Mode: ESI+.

{"spectrum": 1, "precursor_mz": 994.6455, "data": [[685.4512, 100], [441.2760, 65], [994.6452, 63, "precursor"], [554.3741, 46], [227.1759, 44, "C12H23N2O2+"], [507.2717, 42], [686.4509, 39], [328.1874, 37], [423.2809, 36], [310.2000, 30], [508.2736, 23], [199.1814, 21, "C11H23N2O+"], [229.1183, 20], [342.2005, 20], [536.3644, 18], [669.4102, 17], [245.1846, 17], [442.2743, 15], [360.2108, 15], [555.3789, 15], [526.3747, 14], [201.1248, 14, "C9H17N2O3+"]]}
ID: Tentatively Lipopeptide NO, CC(C)CCCCCCC1CC(=O)NC(CCC(=O)O)C(=O)NC(CC(C)C)C(=O)NC(CC(C)C)C(=O)NC(C(C)C)C(=O)NC(CC(=O)O)C(=O)NC(CC(C)C)C(=O)NC(CC(C)C)C(=O)O1 or a related isomer (C50H87N7O13, [M+H]+). Likely class: Peptidomimetics. RT 430 s.
Ranked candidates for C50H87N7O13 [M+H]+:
- Lipopeptide NO, CC(C)CCCCCCC1CC(=O)NC(CCC(=O)O)C(=O)NC(CC(C)C)C(=O)NC(CC(C)C)C(=O)NC(C(C)C)C(=O)NC(CC(=O)O)C(=O)NC(CC(C)C)C(=O)NC(CC(C)C)C(=O)O1: 7%
- CCCCCCCCCC1CC(=O)NC(CCC(=O)O)C(=O)NC(CC(C)C)C(=O)NC(CC(C)C)C(=O)NC(C(C)C)C(=O)NC(CC(=O)O)C(=O)NC(CC(C)C)C(=O)NC(CC(C)C)C(=O)O1: 3%
- something else: 90%

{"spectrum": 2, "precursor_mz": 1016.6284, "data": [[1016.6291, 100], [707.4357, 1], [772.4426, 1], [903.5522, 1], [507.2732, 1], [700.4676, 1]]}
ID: Tentatively Lipopeptide NO, CC(C)CCCCCCC1CC(=O)NC(CCC(=O)O)C(=O)NC(CC(C)C)C(=O)NC(CC(C)C)C(=O)NC(C(C)C)C(=O)NC(CC(=O)O)C(=O)NC(CC(C)C)C(=O)NC(CC(C)C)C(=O)O1 or a related isomer (C50H87N7O13, [M+Na]+). Likely class: Peptidomimetics. This ion alone may not settle the call. RT 430 s.

{"spectrum": 3, "precursor_mz": 1008.6633, "data": [[685.4476, 100], [1008.6647, 97, "precursor"], [441.2695, 64], [227.1749, 52, "C12H23N2O2+"], [455.2960, 46], [686.4539, 43], [324.2165, 39], [342.2039, 36], [568.3904, 34], [229.1176, 34], [437.2972, 33], [667.4633, 28], [328.1861, 28], [245.1855, 26, "C12H25N2O3+"], [199.1793, 26], [699.4679, 23], [554.3560, 22], [360.2131, 20], [550.3832, 19], [201.1242, 19, "C9H17N2O3+"], [668.4656, 17], [895.5859, 16]]}
ID: Likely Surfactin A, CC(C)CCCCCCCC1CC(=O)NC(CCC(=O)O)C(=O)NC(CC(C)C)C(=O)NC(CC(C)C)C(=O)NC(C(C)C)C(=O)NC(CC(=O)O)C(=O)NC(CC(C)C)C(=O)NC(CC(C)C)C(=O)O1 or a close isomer (C51H89N7O13, [M+H]+). Likely class: Peptidomimetics. RT 439 s.
Ranked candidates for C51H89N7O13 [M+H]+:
- Surfactin A, CC(C)CCCCCCCC1CC(=O)NC(CCC(=O)O)C(=O)NC(CC(C)C)C(=O)NC(CC(C)C)C(=O)NC(C(C)C)C(=O)NC(CC(=O)O)C(=O)NC(CC(C)C)C(=O)NC(CC(C)C)C(=O)O1: 13%
- CCC(C)CCCCCCC1CC(=O)NC(CCC(=O)O)C(=O)NC(CC(C)C)C(=O)NC(CC(C)C)C(=O)NC(C(C)C)C(=O)NC(CC(=O)O)C(=O)NC(CC(C)C)C(=O)NC(CC(C)C)C(=O)O1: 7%
- CCC(C)C1NC(=O)C(CC(C)C)NC(=O)C(CC(=O)O)NC(=O)C(C(C)C)NC(=O)C(CC(C)C)NC(=O)C(CC(C)C)NC(=O)C(CCC(=O)O)NC(=O)CC(CCCCCCCC(C)C)OC1=O: 5%
- something else: 75%

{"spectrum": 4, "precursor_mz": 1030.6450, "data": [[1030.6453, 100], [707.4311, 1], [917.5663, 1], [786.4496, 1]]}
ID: C51H89N7NaO13+; most likely C51H89N7O13 as [M+Na]+. No structure assigned. This scan alone may not settle the call. RT 440 s.
Ranked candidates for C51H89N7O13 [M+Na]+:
- Surfactin A, CC(C)CCCCCCCC1CC(=O)NC(CCC(=O)O)C(=O)NC(CC(C)C)C(=O)NC(CC(C)C)C(=O)NC(C(C)C)C(=O)NC(CC(=O)O)C(=O)NC(CC(C)C)C(=O)NC(CC(C)C)C(=O)O1: 12%
- CCC(C)CCCCCCC1CC(=O)NC(CCC(=O)O)C(=O)NC(CC(C)C)C(=O)NC(CC(C)C)C(=O)NC(C(C)C)C(=O)NC(CC(=O)O)C(=O)NC(CC(C)C)C(=O)NC(CC(C)C)C(=O)O1: 3%
- something else: 85%

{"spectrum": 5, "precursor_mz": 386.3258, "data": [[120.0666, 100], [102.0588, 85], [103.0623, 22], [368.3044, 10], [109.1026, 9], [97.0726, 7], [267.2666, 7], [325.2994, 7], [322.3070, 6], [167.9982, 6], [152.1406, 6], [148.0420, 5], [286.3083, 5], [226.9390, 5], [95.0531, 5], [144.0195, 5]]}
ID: Ion formula C22H44NO4+; adduct and structure open. RT 442 s.

{"spectrum": 6, "precursor_mz": 657.4363, "data": [[267.1223, 100, "C14H19O5+"], [323.1841, 93, "C18H27O5+"], [415.1750, 23, "C23H27O7+"], [324.1878, 19], [163.1130, 17, "C11H15O+"], [471.2370, 13, "C27H35O7+ loss of C12H26O"], [219.1739, 13, "C15H23O+"], [527.2998, 13, "C31H43O7+ loss of C8H18O"], [268.1250, 12], [149.0621, 11], [259.1686, 11, "C17H23O2+"], [433.1854, 7, "C23H29O8+"], [416.1784, 5], [379.2465, 5, "C22H35O5+"], [161.0833, 4], [528.3000, 4], [472.2405, 4], [107.0523, 3]]}
ID: [M+H]+ of C39H60O8; best candidate, uncertain: CC(C)(C)c1cc(CCC(=O)OCC(CO)(CO)COC(=O)CCc2cc(C(C)(C)C)c(O)c(C(C)(C)C)c2)cc(C(C)(C)C)c1O. Likely class: Benzene and substituted derivatives. RT 446 s.
Ranked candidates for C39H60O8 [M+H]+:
- CC(C)(C)c1cc(CCC(=O)OCC(CO)(CO)COC(=O)CCc2cc(C(C)(C)C)c(O)c(C(C)(C)C)c2)cc(C(C)(C)C)c1O: 65%
- CC(C)(C)c1cc(CCC(=O)OCC(C)(COC(=O)CCc2cc(C(C)(C)C)c(O)c(C(C)(C)C)c2)C(O)O)cc(C(C)(C)C)c1O: 7%
- something else: 28%

{"spectrum": 7, "precursor_mz": 674.4630, "data": [[323.1851, 100, "C18H27O5+"], [267.1227, 87, "C14H19O5+"], [415.1735, 26], [471.2379, 20], [324.1879, 18], [527.2997, 18], [433.1814, 16], [268.1240, 15], [219.1757, 14, "C15H23O+ (piece *Cc1cc(C(C)(C)C)c(O)c(C(C)(C)C)c1)"], [379.2468, 7, "C22H35O5+"], [489.2501, 7, "C27H37O8+ loss of C12H27N"], [416.1763, 7], [163.1123, 6, "C11H15O+"], [434.1907, 5], [528.3014, 5], [472.2423, 5], [220.1765, 5], [149.0598, 4], [205.1235, 3], [380.2519, 3]]}
ID: [M+NH4]+ of C39H60O8, probably CC(C)(C)c1cc(CCC(=O)OCC(CO)(CO)COC(=O)CCc2cc(C(C)(C)C)c(O)c(C(C)(C)C)c2)cc(C(C)(C)C)c1O. Likely class: Benzene and substituted derivatives. RT 446 s.
Ranked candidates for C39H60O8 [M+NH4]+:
- CC(C)(C)c1cc(CCC(=O)OCC(CO)(CO)COC(=O)CCc2cc(C(C)(C)C)c(O)c(C(C)(C)C)c2)cc(C(C)(C)C)c1O: 74%
- something else: 26%

{"spectrum": 8, "precursor_mz": 601.3725, "data": [[267.1231, 100, "C14H19O5+"], [323.1840, 100, "C18H27O5+"], [163.1132, 51, "C11H15O+"], [471.2360, 21, "C27H35O7+ loss of C8H18O"], [324.1880, 21], [149.0601, 19, "C9H9O2+"], [415.1754, 17, "C23H27O7+ loss of C12H26O"], [527.2946, 14], [205.1217, 11, "C13H17O2+"], [107.0504, 10, "C7H7O+"], [268.1226, 9], [161.0800, 9, "C7H13O4+"], [220.1849, 7], [379.2484, 6, "C22H35O5+"], [299.2559, 6], [416.1749, 6], [231.1173, 5, "C18H15+"], [309.1183, 5], [219.1755, 5, "C15H23O+"], [164.1163, 5], [433.1920, 5], [528.2628, 5]]}
ID: C35H53O8+; most likely C35H52O8 as [M+H]+. No structure assigned. Likely class: Benzene and substituted derivatives. RT 447 s.
Ranked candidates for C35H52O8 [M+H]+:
- CC(C)(C)c1cc(CCC(=O)OCC(CO)(CO)COC(=O)CCc2cc(C(C)(C)C)c(O)c(C(C)(C)C)c2)ccc1O (in silico): 12%
- something else: 88%

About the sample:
Source: Bacillus subtilis
Acquired on: maXis
Run details: genotype: morphotype T; strain: EA-CB0015
Data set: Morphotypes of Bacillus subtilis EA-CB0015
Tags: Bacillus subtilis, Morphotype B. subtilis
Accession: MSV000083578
